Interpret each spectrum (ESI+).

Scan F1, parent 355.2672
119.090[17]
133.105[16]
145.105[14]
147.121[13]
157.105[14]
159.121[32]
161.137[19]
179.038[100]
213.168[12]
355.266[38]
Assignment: Likely formula C24H38O4 ([M+H-2H2O]+, ion C24H35O2+). Much of the strong signal is not assigned to this ion. RT 5.2 min.

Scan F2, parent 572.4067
103.080[18]
117.096[7]
131.074[100]
132.078[8]
175.138[5]
189.116[8]
505.337[23] [C26H49O9+ loss of CH9NO2]
Assignment: Ion formula probably C27H58NO11+. A better scan would help confirm this. (p = 0.80). RT 5.5 min.

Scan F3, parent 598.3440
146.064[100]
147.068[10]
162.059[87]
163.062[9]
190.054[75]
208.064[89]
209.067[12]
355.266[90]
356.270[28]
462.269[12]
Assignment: Candidate ion formulas, none certain: C31H52NO8S+ 0.22. RT 6.0 min.

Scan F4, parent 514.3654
103.080[16]
112.116[4]
117.096[6]
131.075[100]
132.078[9]
175.136[4]
189.117[6]
259.183[14]
287.179[6]
447.295[50] [C23H43O8+ loss of CH9NO2]
Assignment: Ion formula probably C24H52NO10+. A better scan would help confirm this. (p = 0.64). RT 5.2 min.

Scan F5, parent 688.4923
103.080[10]
117.096[8]
131.074[100]
132.078[8]
175.138[8]
189.116[13]
247.157[7] [C12H23O5+]
621.419[16] [C32H61O11+ loss of CH9NO2]
Assignment: Ion formula probably C33H70NO13+. A better scan would help confirm this. (p = 0.73). RT 6.1 min.

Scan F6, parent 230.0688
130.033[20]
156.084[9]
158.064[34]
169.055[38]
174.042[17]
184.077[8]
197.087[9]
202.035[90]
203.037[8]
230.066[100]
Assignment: Candidate ion formulas, none certain: C10H16NOS2+ 0.13. RT 5.7 min.

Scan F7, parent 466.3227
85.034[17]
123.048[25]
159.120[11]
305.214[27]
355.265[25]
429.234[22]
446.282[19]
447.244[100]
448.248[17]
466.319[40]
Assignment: Ion formula probably C26H44NO6+. A better scan would help confirm this. Much of the strong signal is not assigned to this ion. RT 5.2 min.

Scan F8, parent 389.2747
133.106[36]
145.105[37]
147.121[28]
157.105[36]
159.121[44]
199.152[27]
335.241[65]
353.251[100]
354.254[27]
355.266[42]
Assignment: Tentatively CC(CCC(=O)O)C1CCC2C3C(=O)C(O)C4CC(O)CCC4(C)C3CCC12C or a related isomer (C24H38O5, [M+H-H2O]+). Much of the strong signal is not assigned to this ion. RT 5.1 min.

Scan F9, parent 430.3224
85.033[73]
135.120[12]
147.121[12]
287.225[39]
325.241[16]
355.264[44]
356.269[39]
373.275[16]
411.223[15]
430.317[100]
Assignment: Ion formula probably C23H44NO6+. Much of the strong signal is not assigned to this ion. RT 5.4 min.

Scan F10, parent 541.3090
116.075[16]
120.085[14]
138.095[59]
207.153[16]
251.179[100]
252.182[19]
263.143[23]
279.174[57]
426.241[21] [C24H32N3O4+ loss of C5H9NO2]
541.304[17] [C29H41N4O6+ (precursor)]
Assignment: Likely formula C29H40N4O6 ([M+H]+, ion C29H41N4O6+). (p = 0.72). RT 5.2 min.

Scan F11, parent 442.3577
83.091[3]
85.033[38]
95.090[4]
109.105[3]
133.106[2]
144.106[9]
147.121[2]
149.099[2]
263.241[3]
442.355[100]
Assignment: Ion formula probably C25H48NO5+. A better scan would help confirm this. RT 5.7 min.

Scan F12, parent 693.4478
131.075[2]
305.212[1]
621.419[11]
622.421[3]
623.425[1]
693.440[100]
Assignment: Likely formula C33H66O13 ([M+Na]+, ion C33H66NaO13+). Another ion of the same compound would help confirm this. (p = 0.76). RT 6.1 min.

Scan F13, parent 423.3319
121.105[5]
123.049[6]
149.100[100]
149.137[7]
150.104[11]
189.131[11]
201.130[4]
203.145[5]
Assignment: Candidate ion formulas, none certain: C26H47O2S+ 0.66. If right, neutral C26H46O2S, [M+H]+. Under C26H47O2S+: peaks explained: 203.145 C14H19O+, 201.130 C14H17O+, 189.131 C10H21OS+, 149.100 C7H17OS+, 123.049 C4H11O2S+. RT 6.3 min.

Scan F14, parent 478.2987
149.100[17]
189.132[7]
306.282[100] [C20H36NO+ loss of C3H9O6P]
307.285[24]
Assignment: A weak lead: LPE 18:2, C23H44NO7P, [M+H]+. A better scan would help confirm this. (p = 0.65). RT 6.2 min.

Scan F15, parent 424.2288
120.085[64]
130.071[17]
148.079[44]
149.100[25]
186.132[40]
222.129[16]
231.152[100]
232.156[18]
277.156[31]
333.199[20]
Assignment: Candidate ion formulas, none certain: C21H34N3O4S+ 0.14. RT 5.7 min.

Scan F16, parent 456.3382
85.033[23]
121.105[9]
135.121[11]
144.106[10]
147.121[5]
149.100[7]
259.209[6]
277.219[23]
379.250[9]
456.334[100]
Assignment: Ion formula probably C25H46NO6+. RT 5.6 min.

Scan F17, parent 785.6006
309.261[31] [C23H33+]
337.255[17] [C24H33O+]
355.266[76] [C24H35O2+]
356.269[27]
357.281[99] [C24H37O2+]
358.285[28]
373.277[100] [C24H37O3+]
374.280[32]
391.287[53] [C24H39O4+]
392.291[17]
Assignment: Ion formula probably C48H81O8+. (p = 0.58). RT 5.8 min.

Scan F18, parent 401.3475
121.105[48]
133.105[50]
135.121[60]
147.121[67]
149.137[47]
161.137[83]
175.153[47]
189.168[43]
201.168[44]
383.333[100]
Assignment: Composition C27H45O2+; not identified further. Much of the strong signal is not assigned to this ion. RT 5.9 min.

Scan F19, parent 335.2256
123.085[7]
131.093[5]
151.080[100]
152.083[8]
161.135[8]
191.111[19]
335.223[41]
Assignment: Candidate ion formulas, none certain: C17H35O4S+ 0.12. RT 6.0 min.

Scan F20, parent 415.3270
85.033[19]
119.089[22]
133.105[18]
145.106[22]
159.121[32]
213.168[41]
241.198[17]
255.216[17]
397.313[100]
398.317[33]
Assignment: Ion formula probably C27H43O3+. A better scan would help confirm this. Much of the strong signal is not assigned to this ion. RT 5.5 min.

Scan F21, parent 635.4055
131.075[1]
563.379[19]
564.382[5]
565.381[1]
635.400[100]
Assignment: Likely formula C30H60O12 ([M+Na]+, ion C30H60NaO12+). Another ion of the same compound would help confirm this. (p = 0.83). RT 5.8 min.

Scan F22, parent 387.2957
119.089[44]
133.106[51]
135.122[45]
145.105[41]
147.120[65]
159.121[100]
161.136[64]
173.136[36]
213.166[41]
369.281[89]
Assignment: Candidate ion formulas, none certain: C22H43O3S+ 0.27. RT 5.7 min.

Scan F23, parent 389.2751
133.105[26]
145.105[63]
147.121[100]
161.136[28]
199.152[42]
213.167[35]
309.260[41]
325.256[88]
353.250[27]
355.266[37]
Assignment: Candidate ion formulas, none certain: C21H41O4S+ 0.16. RT 5.9 min.

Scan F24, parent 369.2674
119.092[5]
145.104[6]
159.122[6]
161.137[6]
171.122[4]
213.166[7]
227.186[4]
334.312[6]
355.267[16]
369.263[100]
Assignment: Ion formula probably C21H37O5+. Another ion of the same compound would help confirm this. RT 5.5 min.

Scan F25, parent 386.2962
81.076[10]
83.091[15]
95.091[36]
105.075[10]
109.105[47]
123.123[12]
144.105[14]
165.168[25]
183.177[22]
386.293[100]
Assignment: Ion formula probably C21H40NO5+. Much of the strong signal is not assigned to this ion. RT 5.5 min.

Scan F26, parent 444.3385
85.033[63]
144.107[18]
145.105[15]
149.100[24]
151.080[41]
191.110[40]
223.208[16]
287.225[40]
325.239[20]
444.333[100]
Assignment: Ion formula probably C24H46NO6+. A better scan would help confirm this. Much of the strong signal is not assigned to this ion. RT 6.0 min.

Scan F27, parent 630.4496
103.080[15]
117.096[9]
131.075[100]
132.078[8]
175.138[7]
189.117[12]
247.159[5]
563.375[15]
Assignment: Ion formula probably C30H64NO12+. (p = 0.57). RT 5.8 min.

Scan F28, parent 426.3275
145.105[4]
147.120[5]
159.120[5]
213.167[7] [C16H21+]
245.157[7]
247.173[4]
337.255[5] [C24H33O+ loss of H11NO4]
355.266[100] [C24H35O2+ loss of H9NO3]
356.269[27]
373.276[11] [C24H37O3+ loss of 2 H2O + NH3]
Assignment: Tentatively Muricholic acid, CC(CCC(=O)O)C1CCC2C3C(O)C(O)C4CC(O)CCC4(C)C3CCC12C (C24H40O5, [M+NH4]+). Class: Steroids and steroid derivatives. A better scan would help confirm this. (p = 0.68). RT 5.4 min.
Chance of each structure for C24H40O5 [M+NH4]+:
  Muricholic acid, CC(CCC(=O)O)C1CCC2C3C(O)C(O)C4CC(O)CCC4(C)C3CCC12C: 0.68
  CC(CCC(=O)O)C1CCC2C3C(O)CC4CC(O)CCC4(C)C3C(O)CC12C: 0.04
  none of these: 0.28

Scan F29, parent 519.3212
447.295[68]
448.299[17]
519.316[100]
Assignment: Likely formula C24H48O10 ([M+Na]+, ion C24H48NaO10+). Class: Carboxylic acids and derivatives. (p = 0.85). RT 5.2 min.
Chance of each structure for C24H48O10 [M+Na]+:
  CC(O)COC(C)COC(C)COC(C)COC(C)COC(C)COC(C)COCCC(=O)O: 0.22
  CC(O)COC(C)COC(C)COC(C)COC(C)COC(C)COC(C)COC(C)C(=O)O (in silico): 0.04
  CCCCCCCOCCOCCOCCOCCOCCOCCOCCOCCC(=O)O: 0.03
  CC(CO)OCC(C)OCC(C)OCC(C)OCC(C)OCC(C)OCC(C)OCCC(=O)O (in silico): 0.03
  none of these: 0.68

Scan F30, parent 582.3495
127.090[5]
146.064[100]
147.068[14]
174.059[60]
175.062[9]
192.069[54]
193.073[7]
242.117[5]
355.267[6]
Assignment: Ion formula probably C34H48NO7+. A better scan would help confirm this. Much of the strong signal is not assigned to this ion. RT 5.9 min.

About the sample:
Acquired on: impact
Method: LC-MS C18 positive ESI, maXis Impact
Run type: pooled QC
